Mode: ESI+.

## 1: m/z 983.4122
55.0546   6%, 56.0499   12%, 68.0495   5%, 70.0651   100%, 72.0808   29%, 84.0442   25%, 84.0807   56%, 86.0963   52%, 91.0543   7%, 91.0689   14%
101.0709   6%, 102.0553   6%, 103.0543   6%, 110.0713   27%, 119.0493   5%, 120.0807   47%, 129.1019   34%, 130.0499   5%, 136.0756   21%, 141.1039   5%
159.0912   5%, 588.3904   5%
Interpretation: Low-mass fragments fit 129.1019 C6H13N2O+, 120.0807 C8H10N+, 86.0963 C5H12N+, 84.0807 C5H10N+, 70.0651 C4H8N+. Formula: undetermined. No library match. Retention 5.4 min.

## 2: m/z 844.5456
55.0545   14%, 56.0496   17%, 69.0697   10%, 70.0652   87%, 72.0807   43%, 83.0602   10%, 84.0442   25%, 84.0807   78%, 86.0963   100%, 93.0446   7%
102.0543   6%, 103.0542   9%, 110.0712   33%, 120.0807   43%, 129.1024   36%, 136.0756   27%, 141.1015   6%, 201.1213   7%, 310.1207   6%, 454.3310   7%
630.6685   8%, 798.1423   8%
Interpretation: Low-mass fragments fit 120.0807 C8H10N+, 86.0963 C5H12N+, 84.0807 C5H10N+, 72.0807 C4H10N+, 70.0652 C4H8N+. Formula: undetermined. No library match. Retention 5.4 min.

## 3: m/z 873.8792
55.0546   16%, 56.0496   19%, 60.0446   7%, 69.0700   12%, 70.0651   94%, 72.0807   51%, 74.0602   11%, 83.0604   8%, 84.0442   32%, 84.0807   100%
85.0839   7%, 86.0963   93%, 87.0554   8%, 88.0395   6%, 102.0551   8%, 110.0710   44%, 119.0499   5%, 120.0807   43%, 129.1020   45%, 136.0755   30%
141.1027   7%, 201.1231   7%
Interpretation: Low-mass fragments fit 129.1020 C6H13N2O+, 86.0963 C5H12N+, 84.0807 C5H10N+, 72.0807 C4H10N+, 70.0651 C4H8N+. Formula: undetermined. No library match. Retention 5.4 min.

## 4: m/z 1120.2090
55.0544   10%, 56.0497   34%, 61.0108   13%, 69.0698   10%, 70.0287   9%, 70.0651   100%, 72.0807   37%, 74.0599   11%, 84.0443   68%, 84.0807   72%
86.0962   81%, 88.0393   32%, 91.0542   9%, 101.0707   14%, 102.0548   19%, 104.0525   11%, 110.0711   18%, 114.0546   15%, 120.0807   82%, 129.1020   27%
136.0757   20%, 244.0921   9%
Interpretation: Low-mass fragments fit 120.0807 C8H10N+, 86.0962 C5H12N+, 84.0807 C5H10N+, 84.0443 C4H6NO+, 70.0651 C4H8N+. Formula: undetermined. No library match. Retention 5.4 min.

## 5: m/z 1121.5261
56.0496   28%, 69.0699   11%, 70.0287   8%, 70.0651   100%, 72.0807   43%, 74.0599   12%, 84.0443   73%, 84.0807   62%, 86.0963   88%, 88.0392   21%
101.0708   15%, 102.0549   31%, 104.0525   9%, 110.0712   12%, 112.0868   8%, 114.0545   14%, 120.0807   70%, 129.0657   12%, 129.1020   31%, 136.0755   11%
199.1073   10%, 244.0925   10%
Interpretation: Low-mass fragments fit 120.0807 C8H10N+, 86.0963 C5H12N+, 84.0807 C5H10N+, 84.0443 C4H6NO+, 70.0651 C4H8N+. Formula: undetermined. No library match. Retention 5.4 min.

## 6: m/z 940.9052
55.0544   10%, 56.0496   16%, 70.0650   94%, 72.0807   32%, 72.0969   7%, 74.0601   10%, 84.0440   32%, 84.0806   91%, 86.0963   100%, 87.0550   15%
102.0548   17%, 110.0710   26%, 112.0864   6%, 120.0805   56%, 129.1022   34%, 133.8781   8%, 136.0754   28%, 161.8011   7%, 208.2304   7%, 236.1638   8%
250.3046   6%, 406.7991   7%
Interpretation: Low-mass fragments fit 129.1022 C6H13N2O+, 120.0805 C8H10N+, 86.0963 C5H12N+, 84.0806 C5H10N+, 70.0650 C4H8N+. Formula: undetermined. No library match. Retention 5.3 min.

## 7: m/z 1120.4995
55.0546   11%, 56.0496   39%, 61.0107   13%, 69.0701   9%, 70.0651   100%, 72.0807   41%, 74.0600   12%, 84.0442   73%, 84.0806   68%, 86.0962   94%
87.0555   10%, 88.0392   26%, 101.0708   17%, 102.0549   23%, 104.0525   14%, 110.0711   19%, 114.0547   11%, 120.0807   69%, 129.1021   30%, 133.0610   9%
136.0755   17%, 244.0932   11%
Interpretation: Low-mass fragments fit 120.0807 C8H10N+, 86.0962 C5H12N+, 84.0806 C5H10N+, 84.0442 C4H6NO+, 70.0651 C4H8N+. Formula: undetermined. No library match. Retention 5.4 min.

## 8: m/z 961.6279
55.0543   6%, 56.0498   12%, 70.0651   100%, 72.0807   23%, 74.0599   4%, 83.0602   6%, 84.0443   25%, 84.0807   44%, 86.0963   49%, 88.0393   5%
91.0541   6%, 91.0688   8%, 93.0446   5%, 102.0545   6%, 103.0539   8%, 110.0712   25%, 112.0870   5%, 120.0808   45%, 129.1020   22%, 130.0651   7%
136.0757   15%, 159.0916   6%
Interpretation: Tentative composition C54H91N2O8S2+. The selected precursor is its M+2 isotope peak. Estimated probability 0.59. Retention 5.4 min.

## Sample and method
Source: Mus musculus
Acquired on: Q Exactive
Preparation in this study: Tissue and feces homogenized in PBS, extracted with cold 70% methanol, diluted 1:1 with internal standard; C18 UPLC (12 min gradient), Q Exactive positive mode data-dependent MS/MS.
Extract: 70% methanol
Genotype: wild type
Material: feces
Dataset: BAAT knockout mouse metabolome
